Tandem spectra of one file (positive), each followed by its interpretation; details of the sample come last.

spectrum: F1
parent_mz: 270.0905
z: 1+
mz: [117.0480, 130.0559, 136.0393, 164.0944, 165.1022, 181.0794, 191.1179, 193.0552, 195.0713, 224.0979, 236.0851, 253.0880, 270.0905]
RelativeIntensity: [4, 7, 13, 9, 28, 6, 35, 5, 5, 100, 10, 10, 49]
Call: Fragments with one fitting formula: 165.1022 C9H13N2O+. Tentative formulas, best first: C11H16N3O3S+ (100% of fragment height). It comes off at 2.4 min.

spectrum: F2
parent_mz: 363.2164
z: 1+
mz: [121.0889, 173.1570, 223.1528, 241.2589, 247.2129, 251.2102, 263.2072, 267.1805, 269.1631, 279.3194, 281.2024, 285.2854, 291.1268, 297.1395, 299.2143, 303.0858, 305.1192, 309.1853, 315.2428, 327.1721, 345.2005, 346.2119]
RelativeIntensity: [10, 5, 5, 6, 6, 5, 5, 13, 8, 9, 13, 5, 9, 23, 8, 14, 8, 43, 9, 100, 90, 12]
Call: Ion formula C21H31O5+; adduct and structure open. This scan alone may not settle the call. It comes off at 3.0 min.

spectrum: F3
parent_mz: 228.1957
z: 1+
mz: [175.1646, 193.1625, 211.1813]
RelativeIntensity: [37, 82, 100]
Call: Ion formula C13H26NO2+; adduct and structure open. This scan alone may not settle the call. Some main peaks are unassigned, so the spectrum may be mixed. It comes off at 3.1 min.

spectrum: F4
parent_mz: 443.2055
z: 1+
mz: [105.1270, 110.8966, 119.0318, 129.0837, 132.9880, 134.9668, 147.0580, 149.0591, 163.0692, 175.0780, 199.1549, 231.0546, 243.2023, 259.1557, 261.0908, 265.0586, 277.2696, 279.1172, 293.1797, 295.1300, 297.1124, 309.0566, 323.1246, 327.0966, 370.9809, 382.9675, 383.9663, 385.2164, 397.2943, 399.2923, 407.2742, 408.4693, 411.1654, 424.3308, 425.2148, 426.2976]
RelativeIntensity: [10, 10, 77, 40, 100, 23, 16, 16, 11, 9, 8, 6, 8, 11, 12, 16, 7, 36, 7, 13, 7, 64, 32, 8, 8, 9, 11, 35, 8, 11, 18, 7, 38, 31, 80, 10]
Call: Ion formula probably C25H31O7+. This scan alone may not settle the call. Some main peaks are unassigned, so the spectrum may be mixed. It comes off at 3.7 min.

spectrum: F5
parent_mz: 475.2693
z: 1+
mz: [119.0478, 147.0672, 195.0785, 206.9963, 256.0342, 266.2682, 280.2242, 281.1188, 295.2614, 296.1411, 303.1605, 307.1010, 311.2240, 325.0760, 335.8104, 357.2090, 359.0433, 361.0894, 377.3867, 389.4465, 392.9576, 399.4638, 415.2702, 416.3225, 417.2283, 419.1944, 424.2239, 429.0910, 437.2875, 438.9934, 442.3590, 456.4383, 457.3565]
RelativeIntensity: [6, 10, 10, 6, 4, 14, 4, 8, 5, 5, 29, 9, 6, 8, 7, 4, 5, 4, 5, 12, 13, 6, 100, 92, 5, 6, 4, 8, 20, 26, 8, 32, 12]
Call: Ion formula probably C28H35N4O3+. This scan alone may not settle the call. It comes off at 3.8 min.

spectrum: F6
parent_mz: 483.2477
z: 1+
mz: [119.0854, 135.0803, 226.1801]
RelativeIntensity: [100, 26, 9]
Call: Tentative formulas, best first: C27H35N2O6+ (96% of fragment height). Top candidate: [M+H]+ of C27H34N2O6. Under C27H35N2O6+: main product ions: 226.1801 C13H24NO2+, 135.0803 C9H11O+, 119.0854 C9H11+. It comes off at 4.2 min.

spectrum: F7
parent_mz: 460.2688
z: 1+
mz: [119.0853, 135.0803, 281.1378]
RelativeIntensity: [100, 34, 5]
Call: Tentative formulas, best first: C26H38NO6+ (90% of fragment height). Under C26H38NO6+: peaks explained: 281.1378 C15H21O5+, 135.0803 C9H11O+, 119.0853 C9H11+. It comes off at 4.3 min.

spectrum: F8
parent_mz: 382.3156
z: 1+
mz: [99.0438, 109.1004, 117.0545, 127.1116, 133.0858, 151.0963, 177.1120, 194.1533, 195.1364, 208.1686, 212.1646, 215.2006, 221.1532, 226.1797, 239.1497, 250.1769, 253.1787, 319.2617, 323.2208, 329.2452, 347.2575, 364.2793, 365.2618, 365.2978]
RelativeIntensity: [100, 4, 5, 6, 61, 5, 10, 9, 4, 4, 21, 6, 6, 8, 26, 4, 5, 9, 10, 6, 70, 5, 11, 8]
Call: Ion C19H44NO6+, likely [M+NH4]+ of C19H40O6; structure open. This scan alone may not settle the call. It comes off at 5.5 min.
Chance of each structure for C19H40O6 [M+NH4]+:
3,6,9,12,15-Pentaoxatetracosan-1-ol, CCCCCCCCCOCCOCCOCCOCCOCCO 33%
CC(C)CCCCCCOCCOCCOCCOCCOCCO 9%
CCC(C)CCCCCOCCOCCOCCOCCOCCO 4%
CCCCCC(C)CCOCCOCCOCCOCCOCCO 4%
something else 50%
Fragment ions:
99.0438 C5H7O2+
109.1004 C8H13+
117.0545 C5H9O3+
127.1116 C8H15O+
133.0858 C6H13O3+
151.0963 C6H15O4+
177.1120 C8H17O4+
194.1533 C12H20NO+
208.1686 C13H22NO+

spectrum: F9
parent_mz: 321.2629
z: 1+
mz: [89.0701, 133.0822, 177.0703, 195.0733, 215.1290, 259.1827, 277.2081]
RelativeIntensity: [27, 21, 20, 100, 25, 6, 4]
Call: Ion formula C17H37O5+; adduct and structure open. This scan alone may not settle the call. Some main peaks are unassigned, so the spectrum may be mixed. It comes off at 5.6 min.

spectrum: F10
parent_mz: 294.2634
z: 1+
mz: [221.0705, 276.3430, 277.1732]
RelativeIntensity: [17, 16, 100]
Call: Ion formula probably C15H36NO4+. This ion alone may not settle the call. Some main peaks are unassigned, so the spectrum may be mixed. It comes off at 5.7 min.

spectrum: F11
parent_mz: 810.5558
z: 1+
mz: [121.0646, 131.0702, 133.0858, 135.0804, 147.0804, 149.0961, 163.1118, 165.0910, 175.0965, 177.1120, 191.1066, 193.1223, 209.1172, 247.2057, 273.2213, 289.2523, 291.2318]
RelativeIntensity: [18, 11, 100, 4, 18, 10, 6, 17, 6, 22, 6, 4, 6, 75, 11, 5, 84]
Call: [M+NH4]+ of C41H76O14; a weak lead is CCCCCCCCCc1ccc(OCCOCCOCCOCCOCCOCCOCCOCCOCCOCCOCCOCCOCCO)cc1 or something close to it. It comes off at 6.1 min.
Chance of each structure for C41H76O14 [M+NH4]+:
CCCCCCCCCc1ccc(OCCOCCOCCOCCOCCOCCOCCOCCOCCOCCOCCOCCOCCO)cc1 38%
CCC(C)CCC(CC)c1ccc(OCCOCCOCCOCCOCCOCCOCCOCCOCCOCCOCCOCCOCCO)cc1 6%
CCCCCCC(C)(C)c1ccc(OCCOCCOCCOCCOCCOCCOCCOCCOCCOCCOCCOCCOCCO)cc1 5%
CCCCCC(C)(CC)c1ccc(OCCOCCOCCOCCOCCOCCOCCOCCOCCOCCOCCOCCOCCO)cc1 4%
something else 47%
Fragment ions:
121.0646 C8H9O+
131.0702 C6H11O3+
133.0858 C6H13O3+
135.0804 C9H11O+
147.0804 C10H11O+
149.0961 C10H13O+
163.1118 C11H15O+
165.0910 C10H13O2+
175.0965 C8H15O4+
177.1120 C8H17O4+
191.1066 C12H15O2+
193.1223 C12H17O2+
209.1172 C12H17O3+
247.2057 C17H27O+
273.2213 C19H29O+
289.2523 C20H33O+
291.2318 C19H31O2+

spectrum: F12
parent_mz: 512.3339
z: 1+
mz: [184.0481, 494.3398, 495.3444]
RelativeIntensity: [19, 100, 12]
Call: Ion formula C24H51NO8P+; adduct and structure open. This scan alone may not settle the call. Some main peaks are unassigned, so the spectrum may be mixed. It comes off at 6.6 min.

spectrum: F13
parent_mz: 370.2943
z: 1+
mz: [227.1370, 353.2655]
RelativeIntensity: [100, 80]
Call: Ion formula probably C21H40NO4+. This scan alone may not settle the call. Some main peaks are unassigned, so the spectrum may be mixed. It comes off at 7.1 min.

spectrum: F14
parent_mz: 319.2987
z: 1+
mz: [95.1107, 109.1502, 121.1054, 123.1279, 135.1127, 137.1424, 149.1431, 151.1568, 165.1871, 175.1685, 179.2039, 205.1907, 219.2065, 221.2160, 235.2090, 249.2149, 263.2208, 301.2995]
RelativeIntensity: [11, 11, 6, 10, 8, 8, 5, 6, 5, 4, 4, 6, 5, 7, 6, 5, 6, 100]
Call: Ion formula C22H39O+; adduct and structure open. This scan alone may not settle the call. Some main peaks are unassigned, so the spectrum may be mixed. It comes off at 7.6 min.

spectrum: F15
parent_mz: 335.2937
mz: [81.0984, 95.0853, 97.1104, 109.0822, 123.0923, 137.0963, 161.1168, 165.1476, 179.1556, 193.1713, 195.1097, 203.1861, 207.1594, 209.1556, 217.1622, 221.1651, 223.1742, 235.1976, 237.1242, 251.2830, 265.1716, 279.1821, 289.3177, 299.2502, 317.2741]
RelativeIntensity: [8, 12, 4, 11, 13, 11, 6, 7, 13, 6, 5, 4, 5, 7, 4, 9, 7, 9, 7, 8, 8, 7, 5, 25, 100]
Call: Ion formula C22H39O2+; adduct and structure open. This scan alone may not settle the call. Some main peaks are unassigned, so the spectrum may be mixed. It comes off at 7.7 min.

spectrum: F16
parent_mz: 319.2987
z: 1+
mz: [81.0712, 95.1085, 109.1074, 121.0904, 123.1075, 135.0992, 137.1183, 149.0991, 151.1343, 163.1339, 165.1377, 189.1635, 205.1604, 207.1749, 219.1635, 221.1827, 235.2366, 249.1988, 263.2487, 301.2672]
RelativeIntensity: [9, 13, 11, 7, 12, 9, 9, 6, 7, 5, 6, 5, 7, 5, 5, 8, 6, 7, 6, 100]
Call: Ion formula probably C22H39O+. This ion alone may not settle the call. Some main peaks are unassigned, so the spectrum may be mixed. It comes off at 8.9 min.

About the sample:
Organism: Homo sapiens
Study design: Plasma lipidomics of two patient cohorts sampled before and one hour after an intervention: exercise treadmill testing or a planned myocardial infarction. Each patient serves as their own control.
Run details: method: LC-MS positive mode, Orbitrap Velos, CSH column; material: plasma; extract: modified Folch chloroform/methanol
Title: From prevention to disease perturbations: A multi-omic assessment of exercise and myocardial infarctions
